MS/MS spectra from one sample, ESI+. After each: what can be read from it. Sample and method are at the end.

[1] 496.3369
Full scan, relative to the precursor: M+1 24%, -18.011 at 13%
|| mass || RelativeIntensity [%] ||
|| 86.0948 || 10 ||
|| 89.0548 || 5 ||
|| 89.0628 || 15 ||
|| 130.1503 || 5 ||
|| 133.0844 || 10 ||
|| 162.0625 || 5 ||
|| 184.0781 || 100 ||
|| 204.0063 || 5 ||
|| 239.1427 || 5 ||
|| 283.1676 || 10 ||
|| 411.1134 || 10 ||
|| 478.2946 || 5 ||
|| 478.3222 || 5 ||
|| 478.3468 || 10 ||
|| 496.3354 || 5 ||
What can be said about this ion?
Ion formula C24H51NO7P+; adduct and structure open. A better scan would help confirm this. Much of the strong signal is not assigned to this ion. Eluted at 135 s.

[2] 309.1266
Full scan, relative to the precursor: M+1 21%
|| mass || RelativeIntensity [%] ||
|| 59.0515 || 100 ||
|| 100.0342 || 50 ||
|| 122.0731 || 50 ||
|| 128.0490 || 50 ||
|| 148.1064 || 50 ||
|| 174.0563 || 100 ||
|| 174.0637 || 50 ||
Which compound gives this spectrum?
Best ion formula, uncertain: C15H21N2O3S+. A better scan would help confirm this. Estimated probability 0.73. Eluted at 134 s.
Peak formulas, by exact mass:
128.0490 C9H6N+
174.0563 C10H8NO2+

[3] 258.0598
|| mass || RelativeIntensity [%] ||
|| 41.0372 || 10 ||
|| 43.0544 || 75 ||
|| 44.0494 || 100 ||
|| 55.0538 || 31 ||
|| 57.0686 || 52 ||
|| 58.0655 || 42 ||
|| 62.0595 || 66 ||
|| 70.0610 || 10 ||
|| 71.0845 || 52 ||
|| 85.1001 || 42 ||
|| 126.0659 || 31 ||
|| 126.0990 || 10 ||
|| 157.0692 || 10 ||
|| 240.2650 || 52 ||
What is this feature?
Formula candidates: C8H13NNaO7+, score 0.10. Low-mass fragments fit 62.0595 C2H8NO+, 58.0655 C3H8N+, 57.0686 C4H9+, 55.0538 C4H7+, 44.0494 C2H6N+, 43.0544 C3H7+, 41.0372 C3H5+. The spectrum may be mixed. Eluted at 134 s.

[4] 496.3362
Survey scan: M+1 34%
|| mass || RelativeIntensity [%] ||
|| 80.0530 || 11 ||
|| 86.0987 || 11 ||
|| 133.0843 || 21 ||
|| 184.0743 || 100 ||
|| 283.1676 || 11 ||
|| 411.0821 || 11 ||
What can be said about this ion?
Ion formula C24H51NO7P+; adduct and structure open. Class: Glycerophospholipids. A better scan would help confirm this. Estimated probability 0.97. Eluted at 137 s.
Peak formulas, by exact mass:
283.1676 C12H28O5P+

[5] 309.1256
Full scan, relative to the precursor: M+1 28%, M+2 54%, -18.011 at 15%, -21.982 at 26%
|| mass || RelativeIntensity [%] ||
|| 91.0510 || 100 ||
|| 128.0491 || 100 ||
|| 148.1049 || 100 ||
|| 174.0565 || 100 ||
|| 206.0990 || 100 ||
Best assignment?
Tentatively benzylpenilloic acid, CC1(C)SC(CNC(=O)Cc2ccccc2)NC1C(=O)O (C15H20N2O3S, [M+H]+). Estimated probability 0.69. Eluted at 136 s.
Structure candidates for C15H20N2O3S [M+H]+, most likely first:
benzylpenilloic acid, CC1(C)SC(CNC(=O)Cc2ccccc2)NC1C(=O)O (0.69)
not listed (0.31)
Peak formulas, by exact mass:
91.0510 C2H7N2O2+
128.0491 C9H6N+
206.0990 C12H16NS+

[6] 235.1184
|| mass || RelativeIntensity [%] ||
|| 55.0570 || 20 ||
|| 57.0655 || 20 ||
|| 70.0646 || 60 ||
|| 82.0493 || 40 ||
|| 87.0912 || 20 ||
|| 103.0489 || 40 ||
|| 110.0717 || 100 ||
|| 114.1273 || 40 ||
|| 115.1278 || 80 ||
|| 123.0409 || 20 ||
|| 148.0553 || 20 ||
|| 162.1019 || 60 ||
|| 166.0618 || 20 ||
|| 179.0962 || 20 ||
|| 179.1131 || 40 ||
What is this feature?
[M+H]+ of C11H14N4O2, probably Cyclo(his-pro), O=C1C(Cc2cnc[nH]2)N=C(O)C2CCCN12. Class: Carboxylic acids and derivatives. Estimated probability 0.79. The spectrum may be mixed. Eluted at 136 s.
Structure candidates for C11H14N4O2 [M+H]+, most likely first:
Cyclo(his-pro), O=C1C(Cc2cnc[nH]2)N=C(O)C2CCCN12 (0.79)
not listed (0.21)
Peak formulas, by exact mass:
70.0646 C4H8N+ pyrrolinium (proline/pyrrolidine immonium)
87.0912 C4H11N2+
103.0489 C3H7N2O2+
110.0717 C5H8N3+ histidine immonium
162.1019 C9H12N3+
166.0618 C7H8N3O2+

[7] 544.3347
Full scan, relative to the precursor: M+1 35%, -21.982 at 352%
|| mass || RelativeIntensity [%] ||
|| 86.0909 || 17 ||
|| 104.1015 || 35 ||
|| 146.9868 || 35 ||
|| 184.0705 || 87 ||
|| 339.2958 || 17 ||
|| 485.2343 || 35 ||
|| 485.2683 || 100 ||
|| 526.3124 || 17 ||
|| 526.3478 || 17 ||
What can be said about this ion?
Best ion formula, uncertain: C26H52NNaO7P+. A better scan would help confirm this. Eluted at 136 s.

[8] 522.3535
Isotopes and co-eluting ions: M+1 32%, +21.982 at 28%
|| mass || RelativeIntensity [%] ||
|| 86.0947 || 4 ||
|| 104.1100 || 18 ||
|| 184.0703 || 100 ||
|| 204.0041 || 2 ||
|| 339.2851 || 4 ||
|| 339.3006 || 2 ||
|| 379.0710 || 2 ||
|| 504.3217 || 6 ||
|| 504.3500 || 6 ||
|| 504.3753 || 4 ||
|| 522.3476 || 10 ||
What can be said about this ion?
Ion formula C26H53NO7P+; adduct and structure open. A better scan would help confirm this. Eluted at 134 s.

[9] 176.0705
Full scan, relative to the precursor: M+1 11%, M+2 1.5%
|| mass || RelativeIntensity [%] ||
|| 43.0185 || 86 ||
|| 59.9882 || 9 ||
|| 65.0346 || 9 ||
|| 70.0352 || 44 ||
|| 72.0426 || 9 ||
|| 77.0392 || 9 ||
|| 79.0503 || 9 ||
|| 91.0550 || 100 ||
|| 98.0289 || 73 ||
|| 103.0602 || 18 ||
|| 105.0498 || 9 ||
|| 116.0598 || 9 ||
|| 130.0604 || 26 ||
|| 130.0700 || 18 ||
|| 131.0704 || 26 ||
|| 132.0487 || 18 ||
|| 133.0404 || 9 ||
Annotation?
Best ion formula, uncertain: C10H10NO2+. May be an in-source fragment. Much of the strong signal is not assigned to this ion. Eluted at 134 s.

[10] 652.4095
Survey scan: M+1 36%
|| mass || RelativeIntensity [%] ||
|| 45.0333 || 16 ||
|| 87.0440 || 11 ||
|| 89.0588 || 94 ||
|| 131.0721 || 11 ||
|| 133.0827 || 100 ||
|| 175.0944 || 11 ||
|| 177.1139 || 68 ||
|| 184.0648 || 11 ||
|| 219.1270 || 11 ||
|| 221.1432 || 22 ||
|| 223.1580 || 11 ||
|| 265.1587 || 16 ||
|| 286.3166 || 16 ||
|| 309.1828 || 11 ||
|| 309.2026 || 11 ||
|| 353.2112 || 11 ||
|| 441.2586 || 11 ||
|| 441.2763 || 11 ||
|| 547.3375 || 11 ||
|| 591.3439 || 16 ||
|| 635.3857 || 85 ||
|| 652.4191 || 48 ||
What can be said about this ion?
Ion formula C28H62NO15+; adduct and structure open. Class: Organooxygen compounds. Estimated probability 1.00. Eluted at 136 s.
Peak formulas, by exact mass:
45.0333 C2H5O+
87.0440 C4H7O2+
89.0588 C4H9O2+
265.1587 C19H21O+
309.1828 C21H25O2+
353.2112 C23H29O3+
635.3857 C28H59O15+

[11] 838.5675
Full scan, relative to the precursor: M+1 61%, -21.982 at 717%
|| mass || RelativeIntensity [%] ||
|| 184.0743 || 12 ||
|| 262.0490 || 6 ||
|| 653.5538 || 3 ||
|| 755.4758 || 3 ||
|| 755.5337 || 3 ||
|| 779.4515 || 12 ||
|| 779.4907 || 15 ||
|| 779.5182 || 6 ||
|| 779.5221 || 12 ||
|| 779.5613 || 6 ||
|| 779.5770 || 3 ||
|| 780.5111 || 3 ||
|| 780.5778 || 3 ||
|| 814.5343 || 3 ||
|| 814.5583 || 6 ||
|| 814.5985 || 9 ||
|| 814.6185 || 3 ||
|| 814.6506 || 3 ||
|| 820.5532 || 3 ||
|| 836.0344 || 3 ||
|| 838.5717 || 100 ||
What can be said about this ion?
Precursor loses H2O to 820.5532, C3H9N to 779.4907. Eluted at 136 s.

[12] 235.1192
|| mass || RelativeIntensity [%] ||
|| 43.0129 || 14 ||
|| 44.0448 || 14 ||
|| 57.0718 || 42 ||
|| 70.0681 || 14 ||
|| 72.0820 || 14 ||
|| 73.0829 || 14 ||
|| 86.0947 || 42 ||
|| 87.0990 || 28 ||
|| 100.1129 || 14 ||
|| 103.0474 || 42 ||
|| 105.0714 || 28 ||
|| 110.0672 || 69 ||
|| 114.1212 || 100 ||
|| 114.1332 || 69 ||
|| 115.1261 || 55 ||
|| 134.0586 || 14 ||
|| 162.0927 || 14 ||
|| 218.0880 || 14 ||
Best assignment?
Ion formula C11H15N4O2+; adduct and structure open. A better scan would help confirm this. Much of the strong signal is not assigned to this ion. The spectrum may be mixed. Eluted at 134 s.

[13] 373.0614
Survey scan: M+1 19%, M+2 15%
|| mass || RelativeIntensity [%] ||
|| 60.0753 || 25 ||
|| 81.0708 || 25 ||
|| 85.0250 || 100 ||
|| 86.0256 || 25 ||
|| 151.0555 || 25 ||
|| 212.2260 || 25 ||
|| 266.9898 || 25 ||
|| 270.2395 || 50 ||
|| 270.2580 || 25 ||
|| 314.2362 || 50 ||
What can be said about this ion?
Ion formula C16H18KN2O4S+; adduct and structure open. Another ion of the same compound would help confirm this. Much of the strong signal is not assigned to this ion. Eluted at 134 s.

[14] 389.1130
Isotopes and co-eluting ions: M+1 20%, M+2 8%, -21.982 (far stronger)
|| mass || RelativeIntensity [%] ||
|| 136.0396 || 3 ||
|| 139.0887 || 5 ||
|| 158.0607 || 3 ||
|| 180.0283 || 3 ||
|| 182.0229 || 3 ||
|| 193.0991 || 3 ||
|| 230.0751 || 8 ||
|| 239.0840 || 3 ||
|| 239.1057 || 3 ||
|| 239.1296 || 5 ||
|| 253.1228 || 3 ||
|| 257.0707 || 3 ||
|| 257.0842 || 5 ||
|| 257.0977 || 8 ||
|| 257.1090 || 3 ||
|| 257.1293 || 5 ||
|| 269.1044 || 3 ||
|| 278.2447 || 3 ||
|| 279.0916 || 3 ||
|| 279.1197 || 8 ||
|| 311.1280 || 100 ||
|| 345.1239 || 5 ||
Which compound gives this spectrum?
Best ion formula, uncertain: C17H22N2NaO5S+. A better scan would help confirm this. Eluted at 135 s.

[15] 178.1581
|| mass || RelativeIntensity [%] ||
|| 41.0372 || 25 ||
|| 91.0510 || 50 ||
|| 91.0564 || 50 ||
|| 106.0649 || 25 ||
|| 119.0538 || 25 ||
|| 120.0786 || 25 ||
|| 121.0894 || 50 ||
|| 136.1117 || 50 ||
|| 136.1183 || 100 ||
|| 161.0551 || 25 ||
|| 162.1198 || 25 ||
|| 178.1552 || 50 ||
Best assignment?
Precursor loses C3H6 to 136.1117. Low-mass fragments fit 106.0649 C7H8N+, 41.0372 C3H5+. The spectrum may be mixed. Eluted at 135 s.

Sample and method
Source: Homo sapiens
Mass spectrometer: ABI Sciex 6600 TripleTOF
Genotype: circLARP2 knockout
Strain: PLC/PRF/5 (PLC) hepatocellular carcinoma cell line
Material: Cultured cells
Run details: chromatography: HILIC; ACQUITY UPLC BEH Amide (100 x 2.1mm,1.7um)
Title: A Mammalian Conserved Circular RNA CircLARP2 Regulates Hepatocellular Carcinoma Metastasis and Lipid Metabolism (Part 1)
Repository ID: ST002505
